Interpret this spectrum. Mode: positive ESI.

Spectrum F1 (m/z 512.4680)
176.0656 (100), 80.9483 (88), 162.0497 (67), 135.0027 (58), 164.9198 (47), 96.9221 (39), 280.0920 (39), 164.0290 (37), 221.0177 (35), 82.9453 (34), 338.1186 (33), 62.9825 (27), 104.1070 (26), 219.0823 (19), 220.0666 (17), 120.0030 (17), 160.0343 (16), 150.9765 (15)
Small ions: 104.1070 C5H14NO+. Possible markers: 104.1070 (choline). Retention 0.4 min.

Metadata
Organism or sample type: Papio
Acquired on: Q Exactive
Preparation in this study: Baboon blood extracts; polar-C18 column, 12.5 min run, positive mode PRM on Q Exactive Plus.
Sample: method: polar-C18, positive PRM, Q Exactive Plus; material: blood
Dataset: Massive UTEP BB Pos PRM 04192019
Repository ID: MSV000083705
